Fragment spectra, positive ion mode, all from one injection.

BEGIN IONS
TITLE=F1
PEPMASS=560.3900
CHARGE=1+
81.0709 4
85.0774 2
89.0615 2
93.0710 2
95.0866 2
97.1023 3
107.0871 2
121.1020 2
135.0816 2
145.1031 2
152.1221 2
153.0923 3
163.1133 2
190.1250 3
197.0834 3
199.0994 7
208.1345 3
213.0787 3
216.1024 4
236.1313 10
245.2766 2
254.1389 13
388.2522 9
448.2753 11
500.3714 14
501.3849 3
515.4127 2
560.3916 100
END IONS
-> Precursor loses C2H4O2 to 500.3714. Fragments with one fitting formula: 121.1020 C9H13+. Eluted at 359 s.

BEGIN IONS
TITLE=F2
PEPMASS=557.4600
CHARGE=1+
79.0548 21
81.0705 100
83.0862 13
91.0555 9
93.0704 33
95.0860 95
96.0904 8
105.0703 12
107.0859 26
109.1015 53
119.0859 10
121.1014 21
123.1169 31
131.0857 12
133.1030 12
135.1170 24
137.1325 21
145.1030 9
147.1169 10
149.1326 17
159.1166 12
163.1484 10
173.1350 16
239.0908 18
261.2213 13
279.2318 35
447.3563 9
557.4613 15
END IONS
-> Tentative formulas, best first: C33H65O4S+ 0.86. Top candidate: [M+H]+ of C33H64O4S. Assuming C33H65O4S+: fragments: 279.2318 C18H31O2+, 261.2213 C18H29O+, 163.1484 C12H19+, 159.1166 C12H15+, 149.1326 C11H17+, 147.1169 C11H15+, 137.1325 C10H17+, 135.1170 C10H15+, 131.0857 C10H11+, 123.1169 C9H15+, 121.1014 C9H13+, 119.0859 C9H11+, 109.1015 C8H13+, 107.0859 C8H11+, 105.0703 C8H9+, 95.0860 C7H11+, 93.0704 C7H9+, 91.0555 C7H7+, 83.0862 C6H11+, 81.0705 C6H9+, 79.0548 C6H7+. Eluted at 350 s.

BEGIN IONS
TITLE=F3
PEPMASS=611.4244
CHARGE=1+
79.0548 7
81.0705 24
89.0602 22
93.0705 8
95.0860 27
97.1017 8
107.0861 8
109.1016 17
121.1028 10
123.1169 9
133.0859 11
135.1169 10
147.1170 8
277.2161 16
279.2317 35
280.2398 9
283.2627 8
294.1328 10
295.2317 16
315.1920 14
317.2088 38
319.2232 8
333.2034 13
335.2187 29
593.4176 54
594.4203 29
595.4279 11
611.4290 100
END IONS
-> Fragments with one fitting formula: 147.1170 C11H15+, 135.1169 C10H15+, 123.1169 C9H15+, 109.1016 C8H13+, 107.0861 C8H11+, 97.1017 C7H13+, 95.0860 C7H11+, 93.0705 C7H9+, 89.0602 C4H9O2+, 81.0705 C6H9+, 79.0548 C6H7+. Tentative formulas, best first: C33H59N2O8+ 0.49. Eluted at 351 s.

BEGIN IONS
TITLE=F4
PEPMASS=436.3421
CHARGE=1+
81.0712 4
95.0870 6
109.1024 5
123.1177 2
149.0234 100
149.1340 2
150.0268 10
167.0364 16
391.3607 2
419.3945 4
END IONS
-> Composition C26H46NO4+; not identified further. This scan alone may not settle the call. Eluted at 364 s.
Peak formulas, by exact mass: 109.1024 C8H13+; 149.0234 C8H5O3+

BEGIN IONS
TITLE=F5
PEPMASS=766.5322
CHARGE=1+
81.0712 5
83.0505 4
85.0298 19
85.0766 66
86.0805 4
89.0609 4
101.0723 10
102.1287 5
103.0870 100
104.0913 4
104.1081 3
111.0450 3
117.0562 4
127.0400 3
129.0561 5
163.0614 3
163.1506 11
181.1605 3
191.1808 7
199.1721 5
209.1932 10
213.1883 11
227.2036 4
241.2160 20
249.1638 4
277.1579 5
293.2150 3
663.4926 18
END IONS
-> Fragments with one fitting formula: 103.0870 C4H11N2O+, 102.1287 C6H16N+, 85.0766 C4H9N2+. Eluted at 360 s.

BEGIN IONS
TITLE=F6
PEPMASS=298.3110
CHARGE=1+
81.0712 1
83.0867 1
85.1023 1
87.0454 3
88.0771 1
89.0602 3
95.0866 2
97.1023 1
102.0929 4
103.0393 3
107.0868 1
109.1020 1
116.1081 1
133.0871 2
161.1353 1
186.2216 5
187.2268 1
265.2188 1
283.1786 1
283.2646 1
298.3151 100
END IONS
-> Fragments with one fitting formula: 89.0602 C4H9O2+. Eluted at 360 s.

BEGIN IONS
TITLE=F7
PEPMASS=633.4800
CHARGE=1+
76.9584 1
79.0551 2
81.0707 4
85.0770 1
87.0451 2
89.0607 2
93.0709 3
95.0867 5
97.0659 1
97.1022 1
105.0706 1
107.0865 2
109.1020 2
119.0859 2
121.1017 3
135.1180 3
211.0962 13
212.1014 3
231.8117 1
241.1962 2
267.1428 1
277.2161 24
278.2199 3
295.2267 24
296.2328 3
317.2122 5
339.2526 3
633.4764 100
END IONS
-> Fragments with one fitting formula: 121.1017 C9H13+, 119.0859 C9H11+, 109.1020 C8H13+, 107.0865 C8H11+, 105.0706 C8H9+, 97.1022 C7H13+, 85.0770 C4H9N2+, 81.0707 C6H9+, 79.0551 C6H7+. Eluted at 354 s.

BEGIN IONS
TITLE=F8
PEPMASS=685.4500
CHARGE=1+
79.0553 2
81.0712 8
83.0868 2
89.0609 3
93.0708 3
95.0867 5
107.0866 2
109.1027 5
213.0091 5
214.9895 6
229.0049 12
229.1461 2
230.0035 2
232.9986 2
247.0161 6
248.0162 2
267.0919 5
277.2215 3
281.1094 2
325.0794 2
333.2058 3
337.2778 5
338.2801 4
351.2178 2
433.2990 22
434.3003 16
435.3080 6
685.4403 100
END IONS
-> Fragments with one fitting formula: 93.0708 C7H9+. Eluted at 353 s.

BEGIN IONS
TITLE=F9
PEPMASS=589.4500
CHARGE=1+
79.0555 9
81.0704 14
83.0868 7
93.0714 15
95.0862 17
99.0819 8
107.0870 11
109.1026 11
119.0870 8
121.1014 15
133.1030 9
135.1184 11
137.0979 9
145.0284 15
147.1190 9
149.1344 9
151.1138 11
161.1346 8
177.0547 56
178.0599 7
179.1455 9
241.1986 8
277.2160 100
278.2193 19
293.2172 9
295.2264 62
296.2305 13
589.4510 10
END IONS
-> Possibly a dimer of the ion at 295.2264. Fragments with one fitting formula: 121.1014 C9H13+, 95.0862 C7H11+, 81.0704 C6H9+. Eluted at 356 s.

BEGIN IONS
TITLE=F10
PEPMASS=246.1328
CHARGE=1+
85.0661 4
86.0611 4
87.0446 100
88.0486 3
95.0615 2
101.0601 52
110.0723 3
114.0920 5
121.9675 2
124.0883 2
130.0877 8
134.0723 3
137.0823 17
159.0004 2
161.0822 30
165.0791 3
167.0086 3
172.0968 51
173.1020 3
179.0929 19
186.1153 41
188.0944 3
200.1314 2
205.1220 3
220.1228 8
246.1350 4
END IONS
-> Fragments with one fitting formula: 101.0601 C5H9O2+, 87.0446 C4H7O2+. Tentative formulas, best first: C11H20NO5+ 0.13. Eluted at 394 s.

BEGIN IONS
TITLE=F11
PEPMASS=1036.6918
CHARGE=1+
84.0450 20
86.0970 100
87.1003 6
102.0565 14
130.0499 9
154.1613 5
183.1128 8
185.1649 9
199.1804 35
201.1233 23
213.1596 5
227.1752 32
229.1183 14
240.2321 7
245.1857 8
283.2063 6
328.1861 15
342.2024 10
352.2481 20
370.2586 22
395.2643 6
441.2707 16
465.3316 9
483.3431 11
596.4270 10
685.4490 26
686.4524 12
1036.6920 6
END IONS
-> Likely formula C53H93N7O13 ([M+H]+, ion C53H94N7O13+). Likely class: Peptidomimetics. Eluted at 349 s.
Structure candidates for C53H93N7O13 [M+H]+, most likely first: Surfactin C, CC(C)CCCCCCCCCC1CC(O)=NC(CCC(=O)O)C(O)=NC(CC(C)C)C(O)=NC(CC(C)C)C(O)=NC(C(C)C)C(O)=NC(CC(=O)O)C(O)=NC(CC(C)C)C(O)=NC(CC(C)C)C(=O)O1: 0.30; CCCCCCCCCCCCC1CC(=O)NC(CCC(=O)O)C(=O)NC(CC(C)C)C(=O)NC(CC(C)C)C(=O)NC(C(C)C)C(=O)NC(CC(=O)O)C(=O)NC(CC(C)C)C(=O)NC(CC(C)C)C(=O)O1: 0.15; CC(C)CCCCCCCCCCC1OC(=O)C(CC(C)C)NC(=O)C(CC(C)C)NC(=O)C(CC(=O)O)NC(=O)C(C(C)C)NC(=O)C(CC(C)C)NC(=O)C(CC(C)C)NC(=O)C(CCC(=O)O)NC1=O: 0.07; CCC(C)CCCCCCCCC1CC(O)=NC(CCC(=O)O)C(O)=NC(CC(C)C)C(O)=NC(CC(C)C)C(O)=NC(C(C)C)C(O)=NC(CC(=O)O)C(O)=NC(CC(C)C)C(O)=NC(CC(C)C)C(=O)O1: 0.06; CCC(C)CCCCCCCCC1CC(=O)NC(CCC(=O)O)C(=O)NC(CC(C)C)C(=O)NC(CC(C)C)C(=O)NC(C(C)C)C(=O)NC(CC(=O)O)C(=O)NC(CC(C)C)C(=O)NC(C(C)CC)C(=O)O1: 0.05; something else: 0.37
Peak formulas, by exact mass: 84.0450 C4H6NO+; 86.0970 C5H12N+; 130.0499 C5H8NO3+; 183.1128 C9H15N2O2+; 185.1649 C10H21N2O+; 199.1804 C11H23N2O+; 201.1233 C9H17N2O3+; 213.1596 C11H21N2O2+; 227.1752 C12H23N2O2+; 229.1183 C10H17N2O4+; 240.2321 C15H30NO+; 283.2063 C20H27O+; 342.2024 C16H28N3O5+; 395.2643 C19H39O8+; 483.3431 C26H47N2O6+; 1036.6920 C53H94N7O13+ (precursor)

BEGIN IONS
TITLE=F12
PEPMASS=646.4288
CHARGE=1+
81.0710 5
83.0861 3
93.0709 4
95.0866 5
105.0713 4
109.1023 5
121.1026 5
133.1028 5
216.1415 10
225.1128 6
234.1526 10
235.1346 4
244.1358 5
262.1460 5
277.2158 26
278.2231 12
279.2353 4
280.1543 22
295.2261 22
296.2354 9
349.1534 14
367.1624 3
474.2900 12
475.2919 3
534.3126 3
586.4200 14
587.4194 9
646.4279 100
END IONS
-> Likely formula C35H61NO8 ([M+Na]+, ion C35H61NNaO8+). This scan alone may not settle the call. Eluted at 358 s.
Peak formulas, by exact mass: 81.0710 C6H9+; 83.0861 C6H11+; 93.0709 C7H9+; 95.0866 C7H11+; 109.1023 C8H13+; 225.1128 C12H17O4+; 235.1346 C14H19O3+; 277.2158 C16H30NaO2+; 280.1543 C15H22NO4+; 295.2261 C16H32NaO3+; 296.2354 C19H31NNa+; 349.1534 C18H23NO6+•; 586.4200 C34H59NaO6+•; 646.4279 C35H61NNaO8+ (precursor)

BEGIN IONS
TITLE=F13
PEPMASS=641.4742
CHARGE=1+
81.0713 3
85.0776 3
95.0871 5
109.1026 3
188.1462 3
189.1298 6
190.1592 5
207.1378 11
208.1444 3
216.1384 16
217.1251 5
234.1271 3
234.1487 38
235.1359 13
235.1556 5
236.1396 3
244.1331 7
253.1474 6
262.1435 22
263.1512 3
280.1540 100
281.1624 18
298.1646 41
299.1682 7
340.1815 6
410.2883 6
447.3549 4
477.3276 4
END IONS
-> Best ion formula, uncertain: C35H65N2O8+. Eluted at 357 s.
Peak formulas, by exact mass: 190.1592 C13H20N+; 207.1378 C13H19O2+; 216.1384 C14H18NO+; 234.1487 C14H20NO2+; 235.1359 C17H17N+•; 235.1556 C11H23O5+; 244.1331 C15H18NO2+; 262.1435 C15H20NO3+; 280.1540 C15H22NO4+; 281.1624 C15H23NO4+•; 298.1646 C15H24NO5+

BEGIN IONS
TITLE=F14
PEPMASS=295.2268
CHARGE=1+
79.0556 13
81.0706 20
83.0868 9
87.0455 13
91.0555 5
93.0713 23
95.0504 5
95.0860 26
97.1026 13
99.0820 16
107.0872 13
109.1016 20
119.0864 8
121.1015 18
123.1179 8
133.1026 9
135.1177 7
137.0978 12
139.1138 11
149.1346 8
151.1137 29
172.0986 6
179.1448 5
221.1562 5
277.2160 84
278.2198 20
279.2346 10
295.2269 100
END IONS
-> Composition C18H31O3+; not identified further. Eluted at 389 s.

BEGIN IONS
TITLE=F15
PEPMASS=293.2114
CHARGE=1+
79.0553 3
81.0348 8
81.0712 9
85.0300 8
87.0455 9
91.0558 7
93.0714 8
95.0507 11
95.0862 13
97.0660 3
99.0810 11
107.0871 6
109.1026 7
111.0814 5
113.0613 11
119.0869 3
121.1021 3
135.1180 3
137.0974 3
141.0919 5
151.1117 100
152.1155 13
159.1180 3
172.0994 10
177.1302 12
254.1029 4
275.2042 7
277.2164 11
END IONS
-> Composition C18H29O3+; not identified further. This scan alone may not settle the call. Eluted at 370 s.
Peak formulas, by exact mass: 95.0862 C7H11+ (C11H18O3 lost); 99.0810 C6H11O+ (C12H18O2 lost); 111.0814 C7H11O+ (C11H18O2 lost); 141.0919 C8H13O2+ (C10H16O lost); 151.1117 C10H15O+ (C8H14O2 lost)

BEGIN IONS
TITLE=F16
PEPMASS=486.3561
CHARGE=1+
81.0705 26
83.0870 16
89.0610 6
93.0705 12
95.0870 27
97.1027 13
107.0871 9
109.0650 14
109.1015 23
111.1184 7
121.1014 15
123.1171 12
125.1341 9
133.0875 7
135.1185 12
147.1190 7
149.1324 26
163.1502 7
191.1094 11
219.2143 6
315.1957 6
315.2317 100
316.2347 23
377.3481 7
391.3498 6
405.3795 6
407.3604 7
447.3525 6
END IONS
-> Fragments with one fitting formula: 149.1324 C11H17+, 123.1171 C9H15+, 121.1014 C9H13+, 109.1015 C8H13+, 109.0650 C7H9O+, 93.0705 C7H9+, 81.0705 C6H9+. Tentative formulas, best first: C30H48NO4+ 0.15. Eluted at 350 s.

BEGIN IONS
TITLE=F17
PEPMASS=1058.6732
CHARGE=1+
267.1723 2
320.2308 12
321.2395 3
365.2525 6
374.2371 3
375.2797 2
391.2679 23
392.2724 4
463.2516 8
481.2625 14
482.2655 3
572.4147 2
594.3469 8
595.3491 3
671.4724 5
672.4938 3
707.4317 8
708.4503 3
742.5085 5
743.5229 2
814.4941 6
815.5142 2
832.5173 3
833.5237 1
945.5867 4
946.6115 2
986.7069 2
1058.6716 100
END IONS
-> Likely formula C53H93N7O13 ([M+Na]+, ion C53H93N7NaO13+). Likely class: Peptidomimetics. Eluted at 349 s.
Structure candidates for C53H93N7O13 [M+Na]+, most likely first: Surfactin C, CC(C)CCCCCCCCCC1CC(O)=NC(CCC(=O)O)C(O)=NC(CC(C)C)C(O)=NC(CC(C)C)C(O)=NC(C(C)C)C(O)=NC(CC(=O)O)C(O)=NC(CC(C)C)C(O)=NC(CC(C)C)C(=O)O1: 0.30; CC(C)CCCCCCCCCCC1OC(=O)C(CC(C)C)NC(=O)C(CC(C)C)NC(=O)C(CC(=O)O)NC(=O)C(C(C)C)NC(=O)C(CC(C)C)NC(=O)C(CC(C)C)NC(=O)C(CCC(=O)O)NC1=O: 0.10; CCCCCCCCCCCCC1CC(=O)NC(CCC(=O)O)C(=O)NC(CC(C)C)C(=O)NC(CC(C)C)C(=O)NC(C(C)C)C(=O)NC(CC(=O)O)C(=O)NC(CC(C)C)C(=O)NC(CC(C)C)C(=O)O1: 0.10; CCC(C)CCCCCCCCC1CC(O)=NC(CCC(=O)O)C(O)=NC(CC(C)C)C(O)=NC(CC(C)C)C(O)=NC(C(C)C)C(O)=NC(CC(=O)O)C(O)=NC(CC(C)C)C(O)=NC(CC(C)C)C(=O)O1: 0.06; CCC(C)CCCCCCCCC1CC(=O)NC(CCC(=O)O)C(=O)NC(CC(C)C)C(=O)NC(CC(C)C)C(=O)NC(C(C)C)C(=O)NC(CC(=O)O)C(=O)NC(CC(C)C)C(=O)NC(C(C)CC)C(=O)O1: 0.06; something else: 0.38

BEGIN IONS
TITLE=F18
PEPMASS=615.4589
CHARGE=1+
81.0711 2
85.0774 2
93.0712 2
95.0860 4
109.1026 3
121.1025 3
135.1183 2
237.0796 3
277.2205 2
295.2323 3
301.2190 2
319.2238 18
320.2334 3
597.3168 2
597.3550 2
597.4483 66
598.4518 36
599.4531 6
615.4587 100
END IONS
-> Likely formula C36H64O6 ([M+Na]+, ion C36H64NaO6+). Likely class: Fatty Acyls. This scan alone may not settle the call. Eluted at 350 s.
Peak formulas, by exact mass: 95.0860 C7H11+; 597.4483 C36H62NaO5+ (H2O lost); 615.4587 C36H64NaO6+ (precursor)

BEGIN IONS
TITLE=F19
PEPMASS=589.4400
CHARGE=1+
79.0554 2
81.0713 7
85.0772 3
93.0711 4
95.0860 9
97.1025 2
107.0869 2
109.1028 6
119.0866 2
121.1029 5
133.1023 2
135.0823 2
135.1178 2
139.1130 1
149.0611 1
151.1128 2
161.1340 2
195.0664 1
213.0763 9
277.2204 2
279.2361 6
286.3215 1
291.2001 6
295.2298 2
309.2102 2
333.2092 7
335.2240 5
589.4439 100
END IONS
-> Fragments with one fitting formula: 151.1128 C10H15O+, 135.1178 C10H15+, 133.1023 C10H13+, 95.0860 C7H11+. Eluted at 371 s.

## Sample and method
Organism or sample type: Zea mays
Instrument: Q-Exactive
Sample: method: Q-Exactive LC-MS/MS
Title: 3D-Maize I
